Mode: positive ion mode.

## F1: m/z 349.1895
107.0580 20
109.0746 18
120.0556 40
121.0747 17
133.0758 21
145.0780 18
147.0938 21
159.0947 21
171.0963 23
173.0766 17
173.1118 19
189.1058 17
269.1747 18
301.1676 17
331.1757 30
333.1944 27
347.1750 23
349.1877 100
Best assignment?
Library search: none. No formula scored well. Low-mass fragments fit 133.0758 C8H9N2+. Retention 3.7 min.

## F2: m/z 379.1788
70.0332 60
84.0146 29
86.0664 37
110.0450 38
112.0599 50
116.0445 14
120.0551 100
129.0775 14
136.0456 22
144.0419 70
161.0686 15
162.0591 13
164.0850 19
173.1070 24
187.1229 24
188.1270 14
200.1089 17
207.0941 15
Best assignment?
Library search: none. No formula scored well. Low-mass fragments fit 173.1070 C11H13N2+, 120.0551 C6H6N3+. Retention 2.3 min.

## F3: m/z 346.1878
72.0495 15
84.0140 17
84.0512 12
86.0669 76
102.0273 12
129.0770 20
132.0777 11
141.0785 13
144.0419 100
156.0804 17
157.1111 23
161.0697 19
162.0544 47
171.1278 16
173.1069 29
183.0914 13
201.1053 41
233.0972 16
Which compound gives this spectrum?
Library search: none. No formula scored well. Low-mass fragments fit 173.1069 C11H13N2+, 156.0804 C11H10N+. Retention 1.1 min.

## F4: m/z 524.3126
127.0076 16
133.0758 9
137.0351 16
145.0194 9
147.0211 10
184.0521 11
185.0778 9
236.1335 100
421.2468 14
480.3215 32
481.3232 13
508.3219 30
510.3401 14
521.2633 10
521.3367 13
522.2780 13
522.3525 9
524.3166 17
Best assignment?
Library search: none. No formula scored well. Precursor loses CO2 to 480.3215. Low-mass fragments fit 133.0758 C8H9N2+. Retention 3.9 min.

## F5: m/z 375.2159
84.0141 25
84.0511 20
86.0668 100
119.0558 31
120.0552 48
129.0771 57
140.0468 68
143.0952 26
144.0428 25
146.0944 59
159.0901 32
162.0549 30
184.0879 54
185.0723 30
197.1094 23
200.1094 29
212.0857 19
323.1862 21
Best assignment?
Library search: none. No formula scored well. Low-mass fragments fit 120.0552 C6H6N3+. Retention 2.5 min.

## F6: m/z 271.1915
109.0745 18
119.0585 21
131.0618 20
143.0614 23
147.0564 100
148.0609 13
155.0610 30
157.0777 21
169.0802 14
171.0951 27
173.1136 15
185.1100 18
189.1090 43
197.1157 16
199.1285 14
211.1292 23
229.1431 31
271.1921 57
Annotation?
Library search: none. No formula scored well. Precursor loses C3H6 to 229.1431. Retention 5.9 min.

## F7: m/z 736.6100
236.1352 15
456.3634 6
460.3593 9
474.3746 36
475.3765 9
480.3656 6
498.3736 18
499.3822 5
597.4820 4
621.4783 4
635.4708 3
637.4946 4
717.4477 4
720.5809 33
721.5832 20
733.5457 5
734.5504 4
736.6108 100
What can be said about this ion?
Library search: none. No formula scored well. Retention 7.5 min.

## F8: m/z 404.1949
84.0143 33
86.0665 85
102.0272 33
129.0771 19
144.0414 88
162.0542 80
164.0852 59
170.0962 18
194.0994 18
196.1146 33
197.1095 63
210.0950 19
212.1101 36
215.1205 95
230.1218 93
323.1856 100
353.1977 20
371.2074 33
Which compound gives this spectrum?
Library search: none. No formula scored well. Low-mass fragments fit 170.0962 C12H12N+. Retention 2.3 min.

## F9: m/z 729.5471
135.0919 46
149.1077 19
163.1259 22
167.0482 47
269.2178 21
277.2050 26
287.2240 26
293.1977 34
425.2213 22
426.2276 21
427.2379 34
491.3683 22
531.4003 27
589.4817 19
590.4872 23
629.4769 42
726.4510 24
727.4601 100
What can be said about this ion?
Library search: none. No formula scored well. Low-mass fragments fit 149.1077 C9H13N2+, 135.0919 C8H11N2+. Retention 6.7 min.

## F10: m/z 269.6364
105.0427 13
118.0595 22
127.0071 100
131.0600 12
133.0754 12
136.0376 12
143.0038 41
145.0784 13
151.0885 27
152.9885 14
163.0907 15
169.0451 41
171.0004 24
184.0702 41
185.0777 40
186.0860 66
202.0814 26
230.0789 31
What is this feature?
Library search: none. No formula scored well. Retention 3.5 min.

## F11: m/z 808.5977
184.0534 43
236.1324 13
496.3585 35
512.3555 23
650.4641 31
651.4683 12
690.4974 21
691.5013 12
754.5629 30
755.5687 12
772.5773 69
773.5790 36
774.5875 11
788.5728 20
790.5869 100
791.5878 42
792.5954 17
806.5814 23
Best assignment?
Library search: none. No formula scored well. Precursor loses H2O to 790.5869, 2 H2O to 772.5773, 3 H2O to 754.5629. Retention 5.6 min.

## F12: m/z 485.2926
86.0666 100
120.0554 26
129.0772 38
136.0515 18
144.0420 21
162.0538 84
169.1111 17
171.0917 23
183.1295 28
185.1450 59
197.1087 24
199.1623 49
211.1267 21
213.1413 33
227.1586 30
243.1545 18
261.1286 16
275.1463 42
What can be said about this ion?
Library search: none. No formula scored well. Low-mass fragments fit 171.0917 C11H11N2+, 120.0554 C6H6N3+. Retention 3.0 min.

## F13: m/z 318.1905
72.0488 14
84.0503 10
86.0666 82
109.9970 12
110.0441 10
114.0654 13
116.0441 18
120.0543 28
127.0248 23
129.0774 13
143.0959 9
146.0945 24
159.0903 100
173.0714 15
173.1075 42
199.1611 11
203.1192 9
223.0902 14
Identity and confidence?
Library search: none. No formula scored well. Low-mass fragments fit 114.0654 C4H8N3O+. Retention 2.3 min.

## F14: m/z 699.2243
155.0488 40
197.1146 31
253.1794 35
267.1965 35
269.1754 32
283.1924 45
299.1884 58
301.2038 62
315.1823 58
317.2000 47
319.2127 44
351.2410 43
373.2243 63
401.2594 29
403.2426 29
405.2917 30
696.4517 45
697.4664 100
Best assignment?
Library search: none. No formula scored well. Retention 5.4 min.

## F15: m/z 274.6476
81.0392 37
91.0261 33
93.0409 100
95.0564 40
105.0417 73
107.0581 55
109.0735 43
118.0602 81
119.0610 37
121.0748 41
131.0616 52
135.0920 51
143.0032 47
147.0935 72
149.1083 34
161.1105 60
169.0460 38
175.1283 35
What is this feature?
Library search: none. No formula scored well. Retention 4.7 min.

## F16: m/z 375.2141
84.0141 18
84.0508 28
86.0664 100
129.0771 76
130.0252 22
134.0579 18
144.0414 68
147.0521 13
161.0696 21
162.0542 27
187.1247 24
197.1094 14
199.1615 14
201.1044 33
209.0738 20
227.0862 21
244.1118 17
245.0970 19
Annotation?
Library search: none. No formula scored well. Retention 1.4 min.

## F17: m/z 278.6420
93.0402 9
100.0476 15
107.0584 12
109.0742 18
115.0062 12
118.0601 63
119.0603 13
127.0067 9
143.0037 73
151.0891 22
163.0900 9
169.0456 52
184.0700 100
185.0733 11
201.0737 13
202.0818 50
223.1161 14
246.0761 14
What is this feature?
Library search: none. No formula scored well. Retention 3.5 min.

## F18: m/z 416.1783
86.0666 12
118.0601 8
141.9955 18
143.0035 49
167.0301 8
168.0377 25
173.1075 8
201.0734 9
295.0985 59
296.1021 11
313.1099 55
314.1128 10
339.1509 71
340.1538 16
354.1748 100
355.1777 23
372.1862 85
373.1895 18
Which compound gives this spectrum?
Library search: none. No formula scored well. Precursor loses CO2 to 372.1862. Low-mass fragments fit 173.1075 C11H13N2+. Retention 2.4 min.

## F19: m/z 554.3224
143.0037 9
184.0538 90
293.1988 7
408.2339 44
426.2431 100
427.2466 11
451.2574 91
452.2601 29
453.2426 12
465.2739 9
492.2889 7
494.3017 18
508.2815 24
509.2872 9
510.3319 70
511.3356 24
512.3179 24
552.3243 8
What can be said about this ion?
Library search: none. No formula scored well. Precursor loses CO2 to 510.3319, C2H6O to 508.2815, C2H4O2 to 494.3017. Retention 3.7 min.

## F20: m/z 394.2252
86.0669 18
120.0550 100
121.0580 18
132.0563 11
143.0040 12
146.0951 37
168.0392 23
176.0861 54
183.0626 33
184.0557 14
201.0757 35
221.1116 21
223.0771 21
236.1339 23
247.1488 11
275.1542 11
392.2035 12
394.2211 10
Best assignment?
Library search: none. No formula scored well. Low-mass fragments fit 120.0550 C6H6N3+. Retention 3.3 min.

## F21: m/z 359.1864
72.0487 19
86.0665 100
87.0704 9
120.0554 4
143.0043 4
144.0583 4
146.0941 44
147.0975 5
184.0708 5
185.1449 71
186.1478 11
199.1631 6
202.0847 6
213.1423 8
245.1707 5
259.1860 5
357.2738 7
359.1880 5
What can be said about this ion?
Ion formula probably C21H27O5+. This scan alone may not settle the call. Much of the strong signal is not assigned to this ion. Retention 3.3 min.

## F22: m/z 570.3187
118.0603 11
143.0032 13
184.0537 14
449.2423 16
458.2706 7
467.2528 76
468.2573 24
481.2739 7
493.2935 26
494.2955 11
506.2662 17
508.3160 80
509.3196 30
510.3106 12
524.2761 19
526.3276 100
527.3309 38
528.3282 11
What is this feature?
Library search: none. No formula scored well. Precursor loses CO2 to 526.3276, C2H6O to 524.2761. Retention 3.8 min.

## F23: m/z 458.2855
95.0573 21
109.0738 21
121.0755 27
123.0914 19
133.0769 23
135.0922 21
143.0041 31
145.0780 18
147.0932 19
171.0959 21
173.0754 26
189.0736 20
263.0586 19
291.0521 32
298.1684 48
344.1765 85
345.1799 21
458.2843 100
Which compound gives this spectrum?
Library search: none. No formula scored well. Low-mass fragments fit 123.0914 C7H11N2+, 121.0755 C7H9N2+. Retention 4.0 min.

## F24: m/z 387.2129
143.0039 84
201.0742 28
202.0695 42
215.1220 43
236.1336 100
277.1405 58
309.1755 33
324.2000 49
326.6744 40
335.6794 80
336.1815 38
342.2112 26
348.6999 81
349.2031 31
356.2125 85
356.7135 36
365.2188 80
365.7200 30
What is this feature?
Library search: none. No formula scored well. Retention 3.3 min.

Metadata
Source: Tricholoma portentosum
MS platform: impact HD
Material: mushroom fruiting body tissue
Extract: methanol
Setting: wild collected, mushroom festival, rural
Project: Mount Pisgah Mushrooms 2019 Samples
